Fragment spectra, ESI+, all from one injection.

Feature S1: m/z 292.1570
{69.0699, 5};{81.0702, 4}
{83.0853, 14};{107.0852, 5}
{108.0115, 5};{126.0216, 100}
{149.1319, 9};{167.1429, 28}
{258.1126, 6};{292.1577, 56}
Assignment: A weak lead: FA 11:1 amide of taurine, C13H25NO4S, [M+H]+. Elutes at 6.9 min.
Peak assignments: 292.1577: precursor; 167.1429: C11H19O+; 149.1319: C11H17+; 126.0216: C2H8NO3S+; 108.0115: C2H6NO2S+; 107.0852: C8H11+; 83.0853: C6H11+; 81.0702: C6H9+; 69.0699: C5H9+

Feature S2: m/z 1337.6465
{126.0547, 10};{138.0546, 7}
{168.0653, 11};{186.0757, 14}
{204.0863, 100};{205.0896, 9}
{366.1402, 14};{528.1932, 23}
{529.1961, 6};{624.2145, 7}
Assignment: The ion is C62H99N2O29+. The selected precursor is its M+2 isotope peak. Elutes at 6.9 min.

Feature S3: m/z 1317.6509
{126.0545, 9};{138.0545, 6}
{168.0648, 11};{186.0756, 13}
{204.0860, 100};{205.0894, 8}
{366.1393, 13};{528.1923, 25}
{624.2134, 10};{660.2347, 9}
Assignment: [M+H-H2O]+ of C63H102N2O28; probably Sarasinoside H2/I2, COC1CC(C(C)CC(=O)C=C(C)C)C2(C)CCC3(O)C(=C12)CCC1C(C)(C)C(OC2OCC(OC4OC(CO)C(O)C(O)C4NC(C)=O)C(O)C2OC2OC(COC4OC(CO)C(O)C(O)C4OC4OC(CO)C(O)C(O)C4O)C(O)C(O)C2NC(C)=O)CCC13C or a near isomer. Likely class: Steroids and steroid derivatives. Elutes at 6.9 min.
Peak assignments: 366.1393: C14H24NO10+; 204.0860: C8H14NO5+; 186.0756: C8H12NO4+; 168.0648: C8H10NO3+; 138.0545: C7H8NO2+
Ranked candidates for C63H102N2O28 [M+H-H2O]+: Sarasinoside H2/I2, COC1CC(C(C)CC(=O)C=C(C)C)C2(C)CCC3(O)C(=C12)CCC1C(C)(C)C(OC2OCC(OC4OC(CO)C(O)C(O)C4NC(C)=O)C(O)C2OC2OC(COC4OC(CO)C(O)C(O)C4OC4OC(CO)C(O)C(O)C4O)C(O)C(O)C2NC(C)=O)CCC13C 0.11; other 0.89

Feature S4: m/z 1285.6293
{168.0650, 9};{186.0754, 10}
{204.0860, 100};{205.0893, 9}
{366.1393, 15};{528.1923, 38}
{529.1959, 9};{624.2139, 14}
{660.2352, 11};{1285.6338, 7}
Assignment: [M+H-H2O]+ of C62H98N2O27; a weak lead is Sarasinoside M, CC(=O)NC1C(OC2COC(OC3CCC4(C)C5=CCC6(C)C(=C(CCC4C3(C)C)O5)CCC6C(C)CC(=O)C=C(C)C)C(OC3OC(COC4OC(CO)C(O)C(O)C4OC4OC(CO)C(O)C(O)C4O)C(O)C(O)C3NC(C)=O)C2O)OC(CO)C(O)C1O or something close to it. Elutes at 6.9 min.
Peak assignments: 1285.6338: precursor; 366.1393: C14H24NO10+; 204.0860: C8H14NO5+; 186.0754: C8H12NO4+; 168.0650: C8H10NO3+

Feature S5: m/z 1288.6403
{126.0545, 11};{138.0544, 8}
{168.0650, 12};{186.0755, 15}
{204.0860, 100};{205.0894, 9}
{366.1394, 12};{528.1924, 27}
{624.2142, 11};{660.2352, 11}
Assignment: The ion is C62H99N2O26+. The selected precursor is its M+1 isotope peak. Elutes at 7.0 min.

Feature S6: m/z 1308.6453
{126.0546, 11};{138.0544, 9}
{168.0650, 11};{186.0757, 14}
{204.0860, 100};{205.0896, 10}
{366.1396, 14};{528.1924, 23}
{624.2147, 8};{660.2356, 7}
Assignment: Best ion formula, uncertain: C61H99N2O28+. The selected precursor is its M+1 isotope peak. Elutes at 7.0 min.

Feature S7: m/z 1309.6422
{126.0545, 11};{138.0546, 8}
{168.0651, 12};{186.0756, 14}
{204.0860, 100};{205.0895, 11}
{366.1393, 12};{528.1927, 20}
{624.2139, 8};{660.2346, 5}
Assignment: Best ion formula, uncertain: C61H101N2O28+. This ion alone may not settle the call. Elutes at 7.0 min.
Peak assignments: 366.1393: C14H24NO10+; 204.0860: C8H14NO5+; 186.0756: C8H12NO4+; 168.0651: C8H10NO3+; 138.0546: C7H8NO2+

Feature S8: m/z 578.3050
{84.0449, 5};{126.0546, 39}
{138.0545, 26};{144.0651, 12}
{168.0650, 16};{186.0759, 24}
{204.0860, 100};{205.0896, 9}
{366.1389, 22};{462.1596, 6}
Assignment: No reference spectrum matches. Tentative formulas, best first: C27H49NO10P+, score 0.10. Low-mass fragments fit 84.0449 C4H6NO+. Elutes at 7.1 min.

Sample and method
Organism or sample type: Melophlus (sponge)
Study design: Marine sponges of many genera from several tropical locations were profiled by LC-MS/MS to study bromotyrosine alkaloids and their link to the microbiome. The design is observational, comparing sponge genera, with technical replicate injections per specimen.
Preparation in this study: Freeze-dried sponge tissue extracted in dichloromethane-methanol 1:1, resuspended in methanol; C18 reversed-phase UPLC, Bruker ImpactII Qq-TOF, positive ESI, data-dependent MS/MS.
Sample: setting: Guam; extract: dichloromethane-methanol (1:1); material: frozen sponge tissue; method: C18 reversed phase, positive ESI, Bruker ImpactII Qq-TOF
Title: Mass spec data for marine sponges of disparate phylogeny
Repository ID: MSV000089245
